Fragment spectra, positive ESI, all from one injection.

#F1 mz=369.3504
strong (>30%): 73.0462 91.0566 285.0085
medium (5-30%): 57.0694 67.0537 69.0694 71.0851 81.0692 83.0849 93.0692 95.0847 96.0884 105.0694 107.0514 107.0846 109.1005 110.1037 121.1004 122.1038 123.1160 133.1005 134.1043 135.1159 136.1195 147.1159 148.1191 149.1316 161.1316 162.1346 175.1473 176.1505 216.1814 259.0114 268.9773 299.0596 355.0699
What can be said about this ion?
Ion formula C27H45+; adduct and structure open. This scan alone may not settle the call. Much of the strong signal is not assigned to this ion. Elutes at 7.6 min.

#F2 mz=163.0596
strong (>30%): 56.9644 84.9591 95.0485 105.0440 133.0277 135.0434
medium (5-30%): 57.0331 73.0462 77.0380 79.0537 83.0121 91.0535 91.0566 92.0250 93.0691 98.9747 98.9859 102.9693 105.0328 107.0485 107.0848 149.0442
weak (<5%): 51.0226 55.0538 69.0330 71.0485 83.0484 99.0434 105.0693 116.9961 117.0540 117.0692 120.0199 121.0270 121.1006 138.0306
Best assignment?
Tentative composition C6H11O5+. Elutes at 7.6 min.

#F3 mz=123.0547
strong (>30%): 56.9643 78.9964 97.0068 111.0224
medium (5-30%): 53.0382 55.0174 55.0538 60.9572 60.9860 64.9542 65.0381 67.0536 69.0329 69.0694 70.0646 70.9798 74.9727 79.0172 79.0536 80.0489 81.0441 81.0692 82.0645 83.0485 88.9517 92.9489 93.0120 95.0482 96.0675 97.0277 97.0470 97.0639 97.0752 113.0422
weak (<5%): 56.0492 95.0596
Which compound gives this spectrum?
Ion formula C6H7N2O+; adduct and structure open. This scan alone may not settle the call. Much of the strong signal is not assigned to this ion. Elutes at 7.6 min.

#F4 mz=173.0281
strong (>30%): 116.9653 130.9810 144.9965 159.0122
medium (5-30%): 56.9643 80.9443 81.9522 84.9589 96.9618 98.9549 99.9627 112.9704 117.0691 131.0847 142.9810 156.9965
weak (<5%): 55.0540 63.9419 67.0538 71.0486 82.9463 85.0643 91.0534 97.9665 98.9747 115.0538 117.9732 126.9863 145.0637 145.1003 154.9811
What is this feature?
Likely inorganic or metal-containing ion. This scan alone may not settle the call. Confidence 0.78. Elutes at 7.6 min.

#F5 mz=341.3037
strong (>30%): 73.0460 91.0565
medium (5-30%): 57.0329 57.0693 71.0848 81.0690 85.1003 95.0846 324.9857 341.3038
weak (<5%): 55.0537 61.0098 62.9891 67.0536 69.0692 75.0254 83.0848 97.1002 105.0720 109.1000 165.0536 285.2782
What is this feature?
Ion formula C21H41O3+; adduct and structure open. This scan alone may not settle the call. Much of the strong signal is not assigned to this ion. Elutes at 7.6 min.

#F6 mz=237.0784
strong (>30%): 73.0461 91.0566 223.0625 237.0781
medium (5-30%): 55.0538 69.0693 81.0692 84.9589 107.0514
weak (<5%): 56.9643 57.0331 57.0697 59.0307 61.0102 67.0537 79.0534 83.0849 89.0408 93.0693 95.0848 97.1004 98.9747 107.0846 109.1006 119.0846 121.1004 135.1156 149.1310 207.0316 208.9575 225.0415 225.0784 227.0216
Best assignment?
Likely siloxane background ion. Confidence 0.95. Elutes at 7.6 min.

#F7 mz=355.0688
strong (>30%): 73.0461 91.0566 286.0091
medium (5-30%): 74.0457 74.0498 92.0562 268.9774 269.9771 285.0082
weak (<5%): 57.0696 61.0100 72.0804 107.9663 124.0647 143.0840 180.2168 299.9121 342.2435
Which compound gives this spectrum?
Likely metal adduct ion. This scan alone may not settle the call. Confidence 0.95. Elutes at 7.6 min.

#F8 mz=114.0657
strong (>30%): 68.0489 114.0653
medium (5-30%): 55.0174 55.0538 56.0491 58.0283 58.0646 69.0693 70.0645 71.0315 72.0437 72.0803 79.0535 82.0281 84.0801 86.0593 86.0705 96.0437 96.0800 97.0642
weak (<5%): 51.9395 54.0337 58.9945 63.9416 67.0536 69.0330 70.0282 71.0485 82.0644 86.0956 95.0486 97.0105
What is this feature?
Ion C4H8N3O+, likely [M+H]+ of C4H7N3O; structure open. Elutes at 7.6 min.

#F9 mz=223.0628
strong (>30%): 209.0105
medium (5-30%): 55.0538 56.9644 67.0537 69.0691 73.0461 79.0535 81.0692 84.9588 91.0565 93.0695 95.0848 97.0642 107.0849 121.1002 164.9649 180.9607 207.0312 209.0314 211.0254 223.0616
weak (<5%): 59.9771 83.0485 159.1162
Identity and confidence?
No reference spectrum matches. Formula: undetermined. By mass alone: 107.0849 C8H11+, 97.0642 C6H9O+, 95.0848 C7H11+, 93.0695 C7H9+, 81.0692 C6H9+, 79.0535 C6H7+, 69.0691 C5H9+, 67.0537 C5H7+, 55.0538 C4H7+. Elutes at 7.6 min.

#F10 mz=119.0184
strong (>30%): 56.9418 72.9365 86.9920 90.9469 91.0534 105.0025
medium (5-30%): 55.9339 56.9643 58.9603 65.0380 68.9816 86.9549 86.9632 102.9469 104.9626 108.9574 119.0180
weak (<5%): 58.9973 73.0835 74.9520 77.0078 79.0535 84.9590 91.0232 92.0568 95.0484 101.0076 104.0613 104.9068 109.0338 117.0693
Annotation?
Likely inorganic or metal-containing ion. Confidence 0.80. Elutes at 7.6 min.

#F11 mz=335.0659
strong (>30%): 152.0309 [C5H7NNaO3+] 153.0340 [C6H10NaOS+] 204.0078 [C8H7NNaO2S+] 205.0105 206.0236 [C8H9NNaO2S+] 207.0262 248.0532 [C12H10NO5+] 249.0373 294.0575
medium (5-30%): 66.9632 66.9683 91.1232 107.9657 146.0625 [C6H12NOS+] 247.0506 293.0572 [C13H13N2O4S+] 332.1391
Annotation?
[M+Na]+ of C13H16N2O5S; best candidate, uncertain: Acetaminophen mercapturate, CC(=O)Nc1ccc(O)c(SCC(NC(C)=O)C(=O)O)c1. Likely class: Carboxylic acids and derivatives. Confidence 0.54. Elutes at 7.6 min.
Candidates for C13H16N2O5S [M+Na]+, with the chance of each: Acetaminophen mercapturate, CC(=O)Nc1ccc(O)c(SCC(NC(C)=O)C(=O)O)c1, p=0.54; not listed, p=0.46

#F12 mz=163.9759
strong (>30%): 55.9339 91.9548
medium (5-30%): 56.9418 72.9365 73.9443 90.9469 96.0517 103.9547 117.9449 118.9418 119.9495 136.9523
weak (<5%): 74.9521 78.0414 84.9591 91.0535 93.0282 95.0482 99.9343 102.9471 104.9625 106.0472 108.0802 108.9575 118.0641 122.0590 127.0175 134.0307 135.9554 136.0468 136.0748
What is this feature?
Likely inorganic or metal-containing ion. Confidence 0.80. Elutes at 7.6 min.

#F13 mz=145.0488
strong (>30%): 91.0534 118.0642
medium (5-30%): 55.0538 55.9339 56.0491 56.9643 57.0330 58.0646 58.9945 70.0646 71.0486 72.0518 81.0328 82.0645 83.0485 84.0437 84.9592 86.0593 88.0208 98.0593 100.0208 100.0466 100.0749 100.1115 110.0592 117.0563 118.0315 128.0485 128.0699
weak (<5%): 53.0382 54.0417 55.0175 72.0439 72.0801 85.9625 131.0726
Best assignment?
Tentative composition C6H9O4+. Much of the strong signal is not assigned to this ion. Elutes at 7.6 min.

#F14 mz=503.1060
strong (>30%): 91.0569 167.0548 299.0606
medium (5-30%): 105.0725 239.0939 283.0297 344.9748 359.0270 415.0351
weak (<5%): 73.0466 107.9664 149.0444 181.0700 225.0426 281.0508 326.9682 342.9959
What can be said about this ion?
Likely siloxane background ion. Confidence 0.95. Elutes at 7.6 min.

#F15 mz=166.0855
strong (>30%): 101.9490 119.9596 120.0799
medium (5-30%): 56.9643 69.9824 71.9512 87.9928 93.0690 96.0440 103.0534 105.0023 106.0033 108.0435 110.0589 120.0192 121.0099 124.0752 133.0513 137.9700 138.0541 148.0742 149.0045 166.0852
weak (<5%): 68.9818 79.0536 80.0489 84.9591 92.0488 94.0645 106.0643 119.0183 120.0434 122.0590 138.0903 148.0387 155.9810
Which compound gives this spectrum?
Ion formula C9H12NO2+; adduct and structure open. Elutes at 7.6 min.

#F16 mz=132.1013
strong (>30%): 86.0957 [C5H12N+]
medium (5-30%): 55.9339 55.9449 69.0693 [C5H9+] 86.0052 95.0483 115.0534 117.0564 130.0641
weak (<5%): 56.0491 56.9419 58.0646 58.9945 77.0379 86.0594 91.0535 92.0567 103.9104 104.0487 105.0437 105.0690 117.9448
Annotation?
Tentatively Isoleucine, CCC(C)C(N)C(=O)O or a related isomer (C6H13NO2, [M+H]+). Likely class: Carboxylic acids and derivatives. Confidence 0.53. Elutes at 7.6 min.
Candidates for C6H13NO2 [M+H]+, with the chance of each: Isoleucine, CCC(C)C(N)C(=O)O, p=0.53; Leucine, CC(C)CC(N)C(=O)O, p=0.05; not listed, p=0.42

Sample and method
Source: Homo sapiens
MS platform: Orbitrap Fusion Lumos
Preparation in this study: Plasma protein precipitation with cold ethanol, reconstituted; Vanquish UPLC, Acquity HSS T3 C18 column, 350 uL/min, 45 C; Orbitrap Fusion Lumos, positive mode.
Extract: cold ethanol protein precipitation
Group: suite 2 material A
Material: plasma (NIST RM 8231 suite)
Method: C18 HSS T3, positive mode
Data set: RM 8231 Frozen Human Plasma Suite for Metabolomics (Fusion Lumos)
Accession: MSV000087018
